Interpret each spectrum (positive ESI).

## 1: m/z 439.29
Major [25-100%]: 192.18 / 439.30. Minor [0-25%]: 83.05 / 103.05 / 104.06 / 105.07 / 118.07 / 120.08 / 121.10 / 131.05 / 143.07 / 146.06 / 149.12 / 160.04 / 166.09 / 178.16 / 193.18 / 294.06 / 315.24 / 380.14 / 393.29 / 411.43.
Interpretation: Tentative composition C27H39N2O3+. Estimated probability 0.57. It comes off at 3.3 min.

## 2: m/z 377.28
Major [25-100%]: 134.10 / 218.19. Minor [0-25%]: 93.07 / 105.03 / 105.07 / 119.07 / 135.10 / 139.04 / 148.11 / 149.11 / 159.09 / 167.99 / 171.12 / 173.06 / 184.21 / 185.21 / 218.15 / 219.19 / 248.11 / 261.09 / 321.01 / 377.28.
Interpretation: Ion C22H37N2O3+, likely [M+H]+ of C22H36N2O3; structure open. Estimated probability 0.78. It comes off at 2.9 min.

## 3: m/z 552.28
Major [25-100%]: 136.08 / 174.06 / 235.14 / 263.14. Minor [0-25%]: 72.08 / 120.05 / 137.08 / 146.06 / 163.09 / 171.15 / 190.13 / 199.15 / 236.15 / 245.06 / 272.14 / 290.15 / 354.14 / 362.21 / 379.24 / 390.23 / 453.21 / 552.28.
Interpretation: Ion C29H38N5O6+, likely [M+H]+ of C29H37N5O6; structure open. Class: Carboxylic acids and derivatives. Estimated probability 0.78. It comes off at 3.2 min.

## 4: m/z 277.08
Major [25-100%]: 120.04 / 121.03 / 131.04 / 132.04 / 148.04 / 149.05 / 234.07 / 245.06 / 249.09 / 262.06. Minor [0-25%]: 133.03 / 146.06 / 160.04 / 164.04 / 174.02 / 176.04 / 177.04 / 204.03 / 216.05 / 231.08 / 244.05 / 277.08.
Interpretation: Ion C13H13N2O5+, likely [M+H]+ of C13H12N2O5; structure open. Estimated probability 0.81. It comes off at 3.4 min.

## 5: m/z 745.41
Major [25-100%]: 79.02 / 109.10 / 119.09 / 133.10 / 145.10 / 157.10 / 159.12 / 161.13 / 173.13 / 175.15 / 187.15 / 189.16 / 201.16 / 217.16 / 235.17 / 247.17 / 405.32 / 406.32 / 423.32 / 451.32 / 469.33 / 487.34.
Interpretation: Tentative composition C41H61O12+. Estimated probability 0.51. It comes off at 3.1 min.

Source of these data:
Instrument: Maxis II HD Bruker q-TOF
Run type: standard
Data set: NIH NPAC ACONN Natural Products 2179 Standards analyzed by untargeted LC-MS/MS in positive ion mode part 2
